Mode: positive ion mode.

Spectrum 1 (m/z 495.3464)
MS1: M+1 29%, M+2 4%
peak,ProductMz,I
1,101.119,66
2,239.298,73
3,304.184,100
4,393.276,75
Ion formula C27H52KO5+; adduct and structure open. This ion alone may not settle the call. Much of the strong signal is not assigned to this ion. RT 4.4 min. Energy setting: 30.

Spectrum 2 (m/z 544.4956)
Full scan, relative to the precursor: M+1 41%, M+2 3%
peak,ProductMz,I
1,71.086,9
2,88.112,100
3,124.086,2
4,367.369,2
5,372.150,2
Tentative composition C32H66NO5+. A better scan would help confirm this. (p = 0.80). RT 4.4 min. Energy setting: 30.
Annotated peaks: m/z 71.086 C5H11+ | m/z 88.112 C5H14N+

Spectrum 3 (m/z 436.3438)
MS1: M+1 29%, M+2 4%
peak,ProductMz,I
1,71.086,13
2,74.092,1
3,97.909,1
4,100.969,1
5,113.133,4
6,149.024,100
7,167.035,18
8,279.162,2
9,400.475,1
C26H46NO4+; most likely C26H42O4 as [M+NH4]+. No structure assigned. Class: Benzene and substituted derivatives. (p = 0.93). RT 4.4 min. Energy setting: 30.
Annotated peaks: m/z 71.086 C5H11+ | m/z 113.133 C8H17+ | m/z 149.024 C8H5O3+ | m/z 167.035 C8H7O4+
Chance of each structure for C26H42O4 [M+NH4]+: Dinonyl phthalate, CCCCCCCCCOC(=O)c1ccccc1C(=O)OCCCCCCCCC 0.11 | Octyl decyl phthalate, CCCCCCCCCCOC(=O)c1ccccc1C(=O)OCCCCCCCC 0.05 | 1-O-heptyl 2-O-undecyl benzene-1,2-dicarboxylate, CCCCCCCCCCCOC(=O)c1ccccc1C(=O)OCCCCCCC 0.04 | bis(2-ethylheptyl) benzene-1,2-dicarboxylate, CCCCCC(CC)COC(=O)c1ccccc1C(=O)OCC(CC)CCCCC 0.03 | something else 0.77

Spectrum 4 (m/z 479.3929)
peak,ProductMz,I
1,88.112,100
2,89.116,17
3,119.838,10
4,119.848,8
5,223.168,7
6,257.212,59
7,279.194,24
Tentative composition C29H52NO4+. Class: Steroids and steroid derivatives. The selected precursor is its M+1 isotope peak. (p = 0.90) The spectrum may be mixed. RT 4.4 min. Energy setting: 30.

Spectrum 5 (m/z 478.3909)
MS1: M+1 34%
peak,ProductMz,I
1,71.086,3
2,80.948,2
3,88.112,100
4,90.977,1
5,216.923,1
Tentative composition C29H52NO4+. (p = 0.88). RT 4.4 min. Energy setting: 30.
Annotated peaks: m/z 88.112 C5H14N+

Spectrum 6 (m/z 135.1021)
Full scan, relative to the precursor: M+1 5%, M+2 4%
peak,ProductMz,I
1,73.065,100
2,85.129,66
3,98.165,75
Ion formula C6H15O3+; adduct and structure open. A better scan would help confirm this. Much of the strong signal is not assigned to this ion. RT 4.4 min. Energy setting: 30.

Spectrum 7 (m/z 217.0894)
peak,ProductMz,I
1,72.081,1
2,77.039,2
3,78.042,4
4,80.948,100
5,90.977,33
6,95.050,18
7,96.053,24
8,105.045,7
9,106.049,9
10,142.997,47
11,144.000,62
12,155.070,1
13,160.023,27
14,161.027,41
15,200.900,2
Mass differences fit C4H8 to 161.027. Low-mass fragments fit 95.050 C6H7O+. RT 4.4 min. Energy setting: 30.

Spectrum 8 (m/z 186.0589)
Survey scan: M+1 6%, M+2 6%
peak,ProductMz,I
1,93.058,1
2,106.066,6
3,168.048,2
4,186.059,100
Tentative composition C8H12NO2S+. The call may need more than this one scan. (p = 0.82). RT 4.5 min. Energy setting: 30.
Annotated peaks: m/z 93.058 C6H7N+• | m/z 106.066 C7H8N+ (loss of CH4O2S) | m/z 168.048 C8H10NOS+ (loss of H2O) | m/z 186.059 C8H12NO2S+ precursor

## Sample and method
Sample origin: Homo sapiens
Acquired on: Thermo Q Exactive Plus Orbitrap
Time: time point 19
Material: jejunum lumen supernatant
Method: CSH, positive mode
This injection: factor: Time point 19
Project: Metabolomics Analysis of Time-Series Gastrointestinal Lumen Samples
Repository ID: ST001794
